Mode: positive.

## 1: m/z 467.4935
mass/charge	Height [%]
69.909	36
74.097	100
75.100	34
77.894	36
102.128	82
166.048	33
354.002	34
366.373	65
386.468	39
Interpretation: Tentative composition C30H63N2O+. It comes off at 368 s. Collision energy 21.
Annotated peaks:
  366.373 C24H48NO+
  102.128 C6H16N+
  74.097 C4H12N+

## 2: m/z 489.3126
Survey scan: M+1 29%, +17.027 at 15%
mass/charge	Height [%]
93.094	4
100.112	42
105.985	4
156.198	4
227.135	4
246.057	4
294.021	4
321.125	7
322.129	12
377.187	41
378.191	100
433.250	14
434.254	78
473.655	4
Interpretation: The ion is C29H46O4P+. This scan alone may not settle the call. Some main peaks are unassigned, so the spectrum may be mixed. It comes off at 370 s. Collision energy 21.

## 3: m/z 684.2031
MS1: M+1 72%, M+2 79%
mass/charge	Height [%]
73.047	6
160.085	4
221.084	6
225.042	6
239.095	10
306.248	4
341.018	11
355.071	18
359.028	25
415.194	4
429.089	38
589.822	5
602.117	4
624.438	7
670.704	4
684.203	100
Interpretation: Reads as siloxane background ion. It comes off at 370 s. Collision energy 21.

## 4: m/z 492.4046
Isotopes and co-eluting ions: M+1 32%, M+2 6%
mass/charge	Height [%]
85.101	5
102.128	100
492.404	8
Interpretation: Tentatively CCCCCCNC(=O)CCC(C)C1CCC2C3C(O)CC4CC(O)CCC4(C)C3CC(O)C12C (C30H53NO4, [M+H]+). It comes off at 372 s. Collision energy 21.
Chance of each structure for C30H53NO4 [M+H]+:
  CCCCCCNC(=O)CCC(C)C1CCC2C3C(O)CC4CC(O)CCC4(C)C3CC(O)C12C (0.51)
  CCCCCCNC(=O)CCC(C)C1CCC2C3C(O)C(O)C4CC(O)CCC4(C)C3CCC12C (in silico) (0.04)
  not listed (0.45)
Annotated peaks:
  492.404 C30H54NO4+ (precursor)
  102.128 C6H16N+
  85.101 C6H13+

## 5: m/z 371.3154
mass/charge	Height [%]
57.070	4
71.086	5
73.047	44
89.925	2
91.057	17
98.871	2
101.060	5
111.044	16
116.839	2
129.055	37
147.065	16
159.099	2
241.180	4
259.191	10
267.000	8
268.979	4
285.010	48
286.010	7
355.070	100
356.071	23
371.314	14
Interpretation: The ion is C22H43O4+. Some main peaks are unassigned, so the spectrum may be mixed. The spectrum may be mixed. It comes off at 372 s. Collision energy 21.

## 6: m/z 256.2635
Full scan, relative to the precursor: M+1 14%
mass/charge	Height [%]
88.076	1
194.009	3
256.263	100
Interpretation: The ion is C16H34NO+. This scan alone may not settle the call. It comes off at 373 s. Collision energy 21.

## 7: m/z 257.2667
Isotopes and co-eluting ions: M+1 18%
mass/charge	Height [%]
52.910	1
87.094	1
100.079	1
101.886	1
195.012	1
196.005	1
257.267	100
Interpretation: The ion is C16H34NO+. What was isolated is the M+1 isotope of that ion. It comes off at 373 s. Collision energy 21.

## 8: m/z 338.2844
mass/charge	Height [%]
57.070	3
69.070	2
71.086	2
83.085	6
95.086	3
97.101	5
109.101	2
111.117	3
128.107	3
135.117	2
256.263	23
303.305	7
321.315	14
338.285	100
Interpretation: No confident formula. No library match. The spectrum may be mixed. It comes off at 373 s. Collision energy 21.

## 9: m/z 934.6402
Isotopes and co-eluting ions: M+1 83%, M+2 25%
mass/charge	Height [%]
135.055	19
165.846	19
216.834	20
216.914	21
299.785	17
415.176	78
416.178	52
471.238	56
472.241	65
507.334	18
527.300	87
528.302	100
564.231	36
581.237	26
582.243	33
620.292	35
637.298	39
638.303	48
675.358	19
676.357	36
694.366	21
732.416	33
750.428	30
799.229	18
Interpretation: Tentative composition C56H88NO10+. This scan alone may not settle the call. It comes off at 373 s. Collision energy 21.

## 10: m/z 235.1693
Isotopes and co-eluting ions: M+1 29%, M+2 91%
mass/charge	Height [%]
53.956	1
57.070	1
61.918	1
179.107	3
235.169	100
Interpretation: Ion C15H23O2+, likely [M+H]+ of C15H22O2; structure open. It comes off at 373 s. Collision energy 21.
Chance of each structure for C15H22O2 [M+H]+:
  3,5-Di-tert-butylsalicylaldehyde, CC(C)(C)c1cc(C=O)c(O)c(C(C)(C)C)c1 (0.23)
  3,5-Ditert-butyl-4-hydroxybenzaldehyde, CC(C)(C)c1cc(C=O)cc(C(C)(C)C)c1O (0.08)
  methyl 4-(2,3-dimethylpentan-2-yl)benzoate, CCC(C)C(C)(C)c1ccc(C(=O)OC)cc1 (0.04)
  not listed (0.65)
Annotated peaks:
  235.169 C15H23O2+ (precursor)
  179.107 C11H15O2+ (loss of C4H8)
  57.070 C4H9+

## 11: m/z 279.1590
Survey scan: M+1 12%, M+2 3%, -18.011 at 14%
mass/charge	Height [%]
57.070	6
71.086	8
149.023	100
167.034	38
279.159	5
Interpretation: Tentatively MEHP, CCCCC(CC)COC(=O)c1ccccc1C(=O)O (C16H22O4, [M+H]+). Class: Benzene and substituted derivatives. It comes off at 374 s. Collision energy 21.
Chance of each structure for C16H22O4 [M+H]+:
  MEHP, CCCCC(CC)COC(=O)c1ccccc1C(=O)O (0.67)
  Octyl hydrogen phthalate, CCCCCCCCOC(=O)c1ccccc1C(=O)O (0.04)
  not listed (0.29)
Annotated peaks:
  279.159 C16H23O4+ (precursor)
  167.034 C8H7O4+
  149.023 C8H5O3+
  71.086 C5H11+
  57.070 C4H9+

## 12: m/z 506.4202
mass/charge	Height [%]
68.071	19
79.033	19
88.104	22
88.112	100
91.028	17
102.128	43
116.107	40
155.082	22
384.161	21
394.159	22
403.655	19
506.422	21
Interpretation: Ranked ion formulas (unconfirmed): C31H56NO4+, score 0.63. Assuming C31H56NO4+: main product ions: 116.107 C6H14NO+, 102.128 C6H16N+, 88.112 C5H14N+. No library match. The spectrum may be mixed. It comes off at 374 s. Collision energy 21.

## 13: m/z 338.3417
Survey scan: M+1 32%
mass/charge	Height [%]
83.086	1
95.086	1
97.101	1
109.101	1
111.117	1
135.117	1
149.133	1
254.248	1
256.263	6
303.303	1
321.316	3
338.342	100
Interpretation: Ion C22H44NO+, likely [M+H]+ of C22H43NO; structure open. It comes off at 375 s. Collision energy 21.
Chance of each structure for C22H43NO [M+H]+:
  N-cyclohexylhexadecanamide, CCCCCCCCCCCCCCCC(=O)NC1CCCCC1 (0.11)
  not listed (0.89)
Annotated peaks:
  338.342 C22H44NO+ (precursor)
  321.316 C22H41O+ (loss of NH3)
  256.263 C16H34NO+ (loss of C6H10)
  254.248 C16H32NO+ (loss of C6H12)
  149.133 C11H17+
  135.117 C10H15+
  111.117 C8H15+
  109.101 C8H13+
  97.101 C7H13+
  95.086 C7H11+
  83.086 C6H11+

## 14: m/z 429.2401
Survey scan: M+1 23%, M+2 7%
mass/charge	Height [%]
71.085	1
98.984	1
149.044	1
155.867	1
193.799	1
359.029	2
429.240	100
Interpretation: Reads as siloxane background ion. This scan alone may not settle the call. It comes off at 376 s. Collision energy 21.

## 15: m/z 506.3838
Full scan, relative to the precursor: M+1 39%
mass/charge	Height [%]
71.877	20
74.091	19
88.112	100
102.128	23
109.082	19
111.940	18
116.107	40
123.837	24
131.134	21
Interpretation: Tentative composition C30H52NO5+. It comes off at 376 s. Collision energy 21.
Annotated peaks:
  116.107 C6H14NO+
  102.128 C6H16N+
  88.112 C5H14N+

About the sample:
Organism: Homo sapiens; human cytomegalovirus
Instrument: Thermo Orbitrap Exploris 240
Treatment: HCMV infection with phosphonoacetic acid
Method: positive mode, reversed phase C18
Strain: primary human foreskin fibroblasts (HFF)
Dose: 100 ug/mL
Time: 72 hours post infection
Material: cultured primary fibroblast cells
Project: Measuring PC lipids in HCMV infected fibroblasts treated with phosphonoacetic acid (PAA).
